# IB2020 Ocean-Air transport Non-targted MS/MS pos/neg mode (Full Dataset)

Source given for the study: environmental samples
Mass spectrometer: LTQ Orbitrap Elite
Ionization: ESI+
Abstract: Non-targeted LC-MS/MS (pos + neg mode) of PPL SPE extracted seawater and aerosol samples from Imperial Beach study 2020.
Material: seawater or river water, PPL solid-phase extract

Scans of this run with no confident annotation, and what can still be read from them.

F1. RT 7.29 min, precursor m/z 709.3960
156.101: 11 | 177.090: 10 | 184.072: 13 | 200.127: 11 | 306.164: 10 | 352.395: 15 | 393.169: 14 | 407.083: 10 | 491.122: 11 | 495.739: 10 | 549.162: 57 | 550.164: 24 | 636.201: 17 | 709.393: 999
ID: Best ion formula, uncertain: C32H62NaO15+. Another ion of the same compound would help confirm this.

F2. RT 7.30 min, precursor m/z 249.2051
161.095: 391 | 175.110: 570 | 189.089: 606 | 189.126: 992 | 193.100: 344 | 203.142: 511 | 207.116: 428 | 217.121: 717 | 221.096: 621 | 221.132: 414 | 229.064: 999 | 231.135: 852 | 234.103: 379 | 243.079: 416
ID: Best ion formula, uncertain: C13H29O4+. This spectrum alone may not be enough to confirm it.

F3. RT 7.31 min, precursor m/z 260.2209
70.065: 42 C4H8N+ | 71.085: 11 | 88.075: 837 C4H10NO+ | 89.078: 28 | 95.085: 13 | 106.086: 999 C4H12NO2+ | 107.089: 32 | 155.142: 20 | 199.168: 666 C12H23O2+ | 200.172: 65 | 242.210: 48 C14H28NO2+ | 260.221: 352 precursor
ID: Likely N,N-bis(2-hydroxyethyl)decanamide, CCCCCCCCCC(=O)N(CCO)CCO (C14H29NO3, [M+H]+). Likely class: Fatty Acyls. (p = 0.77).
Chance of each structure for C14H29NO3 [M+H]+: 0.77 N,N-bis(2-hydroxyethyl)decanamide, CCCCCCCCCC(=O)N(CCO)CCO | 0.23 none of these

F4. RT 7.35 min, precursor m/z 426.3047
89.059: 553 C4H9O2+ | 101.059: 665 C5H9O2+ | 111.079: 209 C7H11O+ | 117.054: 205 C5H9O3+ | 121.100: 252 C9H13+ | 133.085: 528 C6H13O3+ | 139.111: 874 C9H15O+ | 143.106: 646 C8H15O2+ | 155.106: 231 C9H15O2+ | 171.137: 222 C10H19O2+ | 183.137: 999 C11H19O2+ | 239.148: 200 C10H23O6+ | 377.250: 185 C19H37O7+ | 394.223: 276
ID: C20H44NO8+; most likely C20H40O8 as [M+NH4]+. No structure assigned. This scan alone may not settle the call. (p = 0.85).
Chance of each structure for C20H40O8 [M+NH4]+: 0.10 CC(=O)OCC(C)OCC(C)OCC(C)OCC(C)OCC(C)OCC(C)O (in silico) | 0.03 CC(=O)OC(C)COC(C)COC(C)COC(C)COC(C)COC(C)CO (in silico) | 0.87 none of these

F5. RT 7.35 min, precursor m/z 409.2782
81.069: 160 C6H9+ | 89.059: 524 C4H9O2+ | 93.069: 171 C7H9+ | 95.085: 191 C7H11+ | 101.059: 999 C5H9O2+ | 121.100: 396 C9H13+ | 133.085: 323 C6H13O3+ | 139.111: 906 C9H15O+ | 183.137: 720 C11H19O2+ | 209.016: 199 | 309.106: 657 | 353.147: 159 | 391.186: 328 | 391.232: 199
ID: Best ion formula, uncertain: C20H41O8+. (p = 0.59)

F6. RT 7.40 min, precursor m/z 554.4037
156.101: 230 C8H14NO2+ | 284.220: 103 C16H30NO3+ | 312.215: 500 C17H30NO4+ | 313.219: 220 | 462.354: 109 C28H48NO4+ | 463.359: 123 C25H51O7+ | 480.365: 128 C28H50NO5+ | 481.368: 173 | 501.375: 85 C28H53O7+ | 518.381: 325 C31H52NO5+ | 519.384: 457 | 536.391: 492 C31H54NO6+ | 537.395: 655 | 554.402: 999 precursor
ID: C31H56NO7+; most likely C31H55NO7 as [M+H]+. No structure assigned. (p = 0.75)

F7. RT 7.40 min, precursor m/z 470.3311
89.059: 438 C4H9O2+ | 117.054: 107 C5H9O3+ | 133.085: 431 C6H13O3+ | 139.111: 999 C9H15O+ | 143.106: 540 C8H15O2+ | 155.106: 187 C9H15O2+ | 171.136: 221 C10H19O2+ | 174.066: 187 C11H10O2+• | 175.071: 260 | 183.137: 647 C11H19O2+ | 201.147: 134 C11H21O3+ | 245.171: 111 | 434.288: 173 | 455.994: 329
ID: C22H48NO9+; most likely C22H44O9 as [M+NH4]+. No structure assigned. This scan alone may not settle the call. (p = 0.90)

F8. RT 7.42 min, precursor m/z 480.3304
97.100: 372 C7H13+ | 267.155: 502 | 337.250: 639 C24H33O+ | 426.295: 553 C24H42O6+• | 462.287: 999
ID: Best ion formula, uncertain: C27H46NO6+. Likely class: Steroids and steroid derivatives. (p = 0.54)
